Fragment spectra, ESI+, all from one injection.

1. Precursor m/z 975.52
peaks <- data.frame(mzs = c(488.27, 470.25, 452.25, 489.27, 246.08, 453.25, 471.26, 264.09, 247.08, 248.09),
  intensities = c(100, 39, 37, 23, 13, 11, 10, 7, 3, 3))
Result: Ion formula probably C54H75N2O14+. This ion alone may not settle the call. Estimated probability 0.58. It comes off at 3.1 min.

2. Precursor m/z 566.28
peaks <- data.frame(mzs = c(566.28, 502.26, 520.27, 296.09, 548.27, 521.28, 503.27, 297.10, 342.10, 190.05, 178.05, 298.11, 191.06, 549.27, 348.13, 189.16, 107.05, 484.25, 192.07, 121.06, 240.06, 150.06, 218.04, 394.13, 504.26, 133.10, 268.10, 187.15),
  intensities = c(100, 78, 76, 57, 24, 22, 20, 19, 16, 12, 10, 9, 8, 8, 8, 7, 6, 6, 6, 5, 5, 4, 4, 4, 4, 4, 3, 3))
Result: Ion formula probably C32H40NO8+. Class: Carboxylic acids and derivatives. Estimated probability 0.68. It comes off at 3.2 min.

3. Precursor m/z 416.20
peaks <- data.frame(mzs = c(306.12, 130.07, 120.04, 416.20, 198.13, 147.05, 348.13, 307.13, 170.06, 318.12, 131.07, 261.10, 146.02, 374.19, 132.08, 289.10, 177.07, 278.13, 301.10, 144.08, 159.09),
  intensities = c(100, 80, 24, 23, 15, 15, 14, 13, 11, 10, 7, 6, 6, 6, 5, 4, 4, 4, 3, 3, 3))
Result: Likely Aszonalenin A, C=CC(C)(C)C12CC3C(O)=Nc4ccccc4C(=O)N3C1N(C(C)=O)c1ccccc12 (C25H25N3O3, [M+H]+). Estimated probability 0.70. It comes off at 3.2 min.
Ranked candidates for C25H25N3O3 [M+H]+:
Aszonalenin A, C=CC(C)(C)C12CC3C(O)=Nc4ccccc4C(=O)N3C1N(C(C)=O)c1ccccc12: 0.70
something else: 0.30

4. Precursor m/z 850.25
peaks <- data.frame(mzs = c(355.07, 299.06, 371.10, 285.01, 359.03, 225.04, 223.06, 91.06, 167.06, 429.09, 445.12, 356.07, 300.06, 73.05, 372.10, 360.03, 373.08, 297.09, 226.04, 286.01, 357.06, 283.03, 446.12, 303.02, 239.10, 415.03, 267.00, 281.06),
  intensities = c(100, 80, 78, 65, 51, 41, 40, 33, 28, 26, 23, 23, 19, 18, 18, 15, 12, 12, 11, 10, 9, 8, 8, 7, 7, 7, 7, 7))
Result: Likely siloxane background ion. Estimated probability 0.95. It comes off at 6.1 min.

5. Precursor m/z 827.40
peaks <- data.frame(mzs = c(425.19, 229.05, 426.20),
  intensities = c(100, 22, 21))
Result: Ion formula probably C46H60NaO12+. This ion alone may not settle the call. Estimated probability 0.72. It comes off at 4.2 min.

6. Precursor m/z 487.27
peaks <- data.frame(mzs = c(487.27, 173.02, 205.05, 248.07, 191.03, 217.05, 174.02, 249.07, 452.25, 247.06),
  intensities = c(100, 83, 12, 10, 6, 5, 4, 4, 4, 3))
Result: Ion formula probably C26H40NaO7+. Estimated probability 0.71. It comes off at 3.3 min.

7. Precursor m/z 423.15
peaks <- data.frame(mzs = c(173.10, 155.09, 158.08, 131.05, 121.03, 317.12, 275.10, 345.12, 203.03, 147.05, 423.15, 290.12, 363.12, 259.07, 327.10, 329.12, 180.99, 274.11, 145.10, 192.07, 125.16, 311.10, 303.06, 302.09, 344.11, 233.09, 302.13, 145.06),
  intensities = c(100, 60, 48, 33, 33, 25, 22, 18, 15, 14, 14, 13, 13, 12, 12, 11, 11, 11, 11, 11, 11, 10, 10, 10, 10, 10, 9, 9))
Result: C24H23O7+; most likely C24H22O7 as [M+H]+. No structure assigned. Estimated probability 0.75. It comes off at 3.0 min.
Ranked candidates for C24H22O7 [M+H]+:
Aspernolide E, COC(=O)C1(Cc2ccc3c(c2)C=CC(C)(C)O3)OC(=O)C(O)=C1c1ccc(O)cc1: 0.15
something else: 0.85

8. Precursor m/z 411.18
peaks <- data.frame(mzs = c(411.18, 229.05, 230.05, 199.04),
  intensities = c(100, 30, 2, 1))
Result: C22H28NaO6+; most likely C22H28O6 as [M+Na]+. No structure assigned. Class: Isocoumarans. Estimated probability 0.99. It comes off at 3.8 min.
Ranked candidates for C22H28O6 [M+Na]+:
COc1c(C)c2c(c(O)c1CC=C(C)CCC=C(C)CCC(=O)O)C(=O)OC2: 0.30
CCC1(CC(=O)O)CCCCC1=CCc1c(O)c2c(c(C)c1OC)COC2=O: 0.04
something else: 0.66

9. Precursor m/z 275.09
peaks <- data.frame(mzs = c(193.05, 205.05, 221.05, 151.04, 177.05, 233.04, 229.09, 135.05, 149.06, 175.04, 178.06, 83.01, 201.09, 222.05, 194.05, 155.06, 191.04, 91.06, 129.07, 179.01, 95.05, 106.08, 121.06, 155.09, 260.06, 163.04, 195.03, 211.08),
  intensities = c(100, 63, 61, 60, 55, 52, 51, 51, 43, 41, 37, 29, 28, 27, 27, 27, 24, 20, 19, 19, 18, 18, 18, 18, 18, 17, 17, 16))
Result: Ion formula probably C15H15O5+. Estimated probability 0.79. It comes off at 3.5 min.

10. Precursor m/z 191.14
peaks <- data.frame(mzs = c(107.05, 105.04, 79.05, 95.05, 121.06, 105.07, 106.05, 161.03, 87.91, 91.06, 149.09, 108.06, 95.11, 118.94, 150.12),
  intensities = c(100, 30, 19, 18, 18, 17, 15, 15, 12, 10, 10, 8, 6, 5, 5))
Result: Ion formula probably C13H19O+. Estimated probability 0.76. It comes off at 3.5 min.

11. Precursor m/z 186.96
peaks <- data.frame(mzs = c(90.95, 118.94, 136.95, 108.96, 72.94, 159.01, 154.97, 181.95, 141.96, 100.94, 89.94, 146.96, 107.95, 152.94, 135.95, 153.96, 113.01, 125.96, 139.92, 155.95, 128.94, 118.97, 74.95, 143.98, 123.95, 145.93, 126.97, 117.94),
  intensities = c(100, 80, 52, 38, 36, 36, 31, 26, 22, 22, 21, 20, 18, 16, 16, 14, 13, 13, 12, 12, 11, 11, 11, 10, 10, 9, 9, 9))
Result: Likely inorganic or metal-containing ion. A better scan would help confirm this. Estimated probability 0.78. It comes off at 8.3 min.

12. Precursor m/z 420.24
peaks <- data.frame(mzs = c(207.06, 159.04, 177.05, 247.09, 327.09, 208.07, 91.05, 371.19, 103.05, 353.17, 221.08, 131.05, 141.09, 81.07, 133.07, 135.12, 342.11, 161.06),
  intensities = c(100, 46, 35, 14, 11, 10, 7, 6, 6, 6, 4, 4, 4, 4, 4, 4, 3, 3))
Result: C23H34NO6+; most likely C23H30O6 as [M+NH4]+. No structure assigned. Estimated probability 0.74. It comes off at 4.2 min.
Ranked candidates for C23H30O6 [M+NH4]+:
CCC=C(C)CC(CC(C)=CCc1c(O)c2c(c(C)c1OC)COC2=O)C(=O)O: 0.13
COc1c(C)c2c(c(O)c1CC=C(C)CCC(=O)OC1CCCCC1)C(=O)OC2: 0.09
CCOC(=O)C1CCCCC1C(C)=CCc1c(O)c2c(c(C)c1OC)COC2=O: 0.08
COC(=O)CCC(C)=CCCC(C)=CCc1c(O)c2c(c(C)c1OC)COC2=O (in silico): 0.03
something else: 0.67

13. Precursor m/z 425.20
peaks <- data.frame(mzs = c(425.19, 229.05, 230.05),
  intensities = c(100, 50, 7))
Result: Ion formula probably C23H30NaO6+. This ion alone may not settle the call. Estimated probability 0.72. It comes off at 4.2 min.

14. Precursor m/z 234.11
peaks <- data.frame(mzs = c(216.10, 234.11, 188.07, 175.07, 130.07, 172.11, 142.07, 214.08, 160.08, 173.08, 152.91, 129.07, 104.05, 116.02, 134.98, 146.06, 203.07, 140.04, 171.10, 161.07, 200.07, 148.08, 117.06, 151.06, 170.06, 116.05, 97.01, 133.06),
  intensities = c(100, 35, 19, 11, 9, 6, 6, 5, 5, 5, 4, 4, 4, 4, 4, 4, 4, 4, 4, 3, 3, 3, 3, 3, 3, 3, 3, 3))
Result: Ion formula probably C13H16NO3+. Estimated probability 0.71. It comes off at 2.0 min.

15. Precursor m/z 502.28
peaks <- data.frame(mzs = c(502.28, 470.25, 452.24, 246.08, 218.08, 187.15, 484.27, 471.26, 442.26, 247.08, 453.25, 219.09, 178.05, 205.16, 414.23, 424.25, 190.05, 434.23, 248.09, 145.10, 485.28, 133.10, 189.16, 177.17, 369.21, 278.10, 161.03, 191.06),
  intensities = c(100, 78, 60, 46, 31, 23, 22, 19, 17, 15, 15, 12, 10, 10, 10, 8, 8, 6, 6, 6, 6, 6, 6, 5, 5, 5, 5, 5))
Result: Ion formula probably C28H40NO7+. Estimated probability 0.55. It comes off at 3.3 min.
Ranked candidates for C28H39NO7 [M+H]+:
COC(=O)CCCN1Cc2c(cc(O)c3c2OC2(C3)C(C)CCC3C(C)(C)C(O)C(O)CC32C)C1=O: 0.21
something else: 0.79

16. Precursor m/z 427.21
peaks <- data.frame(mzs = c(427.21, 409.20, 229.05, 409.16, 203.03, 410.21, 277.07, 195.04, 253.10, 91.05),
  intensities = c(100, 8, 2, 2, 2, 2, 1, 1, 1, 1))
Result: Ion formula probably C23H32NaO6+. Estimated probability 0.66. It comes off at 3.1 min.

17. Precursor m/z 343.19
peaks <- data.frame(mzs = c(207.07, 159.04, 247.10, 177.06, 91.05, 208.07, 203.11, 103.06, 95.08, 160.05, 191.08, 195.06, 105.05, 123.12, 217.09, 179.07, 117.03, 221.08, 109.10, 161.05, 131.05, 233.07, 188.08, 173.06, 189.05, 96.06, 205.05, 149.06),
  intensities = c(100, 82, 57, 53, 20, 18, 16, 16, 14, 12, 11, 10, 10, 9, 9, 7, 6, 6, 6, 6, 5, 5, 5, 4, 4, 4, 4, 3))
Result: Ion formula probably C21H27O4+. Estimated probability 0.79. It comes off at 3.8 min.
Ranked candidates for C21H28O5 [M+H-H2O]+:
COc1c(C)c2c(c(O)c1CC=C(C)CCCC(C)C(C)=O)C(=O)OC2: 0.30
COc1c(C)c2c(c(O)c1CC=C(C)CCC=C(C)CCO)C(=O)OC2: 0.25
something else: 0.45

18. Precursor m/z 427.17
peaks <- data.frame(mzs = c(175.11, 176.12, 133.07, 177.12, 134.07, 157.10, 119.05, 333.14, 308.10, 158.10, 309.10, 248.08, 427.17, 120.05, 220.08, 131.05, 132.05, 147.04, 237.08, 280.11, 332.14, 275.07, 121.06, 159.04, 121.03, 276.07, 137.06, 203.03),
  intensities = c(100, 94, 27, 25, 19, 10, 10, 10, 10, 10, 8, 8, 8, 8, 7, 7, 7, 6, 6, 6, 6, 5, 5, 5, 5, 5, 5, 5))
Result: Ion formula probably C24H27O7+. Estimated probability 0.89. It comes off at 3.3 min.

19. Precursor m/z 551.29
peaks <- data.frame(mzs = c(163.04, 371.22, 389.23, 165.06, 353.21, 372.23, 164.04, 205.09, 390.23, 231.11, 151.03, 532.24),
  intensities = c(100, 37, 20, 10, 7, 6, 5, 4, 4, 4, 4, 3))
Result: Ion formula probably C29H43O10+. Estimated probability 0.55. It comes off at 3.0 min.

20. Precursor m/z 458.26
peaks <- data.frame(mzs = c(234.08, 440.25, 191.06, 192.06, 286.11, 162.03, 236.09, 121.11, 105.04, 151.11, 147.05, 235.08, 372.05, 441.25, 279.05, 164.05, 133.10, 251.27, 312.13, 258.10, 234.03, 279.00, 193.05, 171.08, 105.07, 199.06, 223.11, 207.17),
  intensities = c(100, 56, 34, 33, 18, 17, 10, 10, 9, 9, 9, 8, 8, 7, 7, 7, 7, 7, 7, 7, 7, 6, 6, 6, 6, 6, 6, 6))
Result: Ion formula probably C26H36NO6+. Estimated probability 0.80. It comes off at 3.1 min.

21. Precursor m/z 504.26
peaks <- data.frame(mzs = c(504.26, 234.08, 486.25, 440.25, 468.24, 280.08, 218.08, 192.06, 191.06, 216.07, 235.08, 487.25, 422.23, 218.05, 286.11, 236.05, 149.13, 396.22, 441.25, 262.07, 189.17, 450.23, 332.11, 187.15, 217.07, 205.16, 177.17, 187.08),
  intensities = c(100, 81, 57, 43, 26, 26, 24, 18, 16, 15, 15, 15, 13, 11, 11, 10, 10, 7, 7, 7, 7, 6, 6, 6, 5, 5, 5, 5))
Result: Ion formula probably C27H38NO8+. Estimated probability 0.88. It comes off at 3.0 min.

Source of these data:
Acquired on: Maxis II HD Bruker q-TOF
Study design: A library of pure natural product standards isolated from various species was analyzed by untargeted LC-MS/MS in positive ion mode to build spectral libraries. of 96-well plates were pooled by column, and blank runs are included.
Run type: standard
Project: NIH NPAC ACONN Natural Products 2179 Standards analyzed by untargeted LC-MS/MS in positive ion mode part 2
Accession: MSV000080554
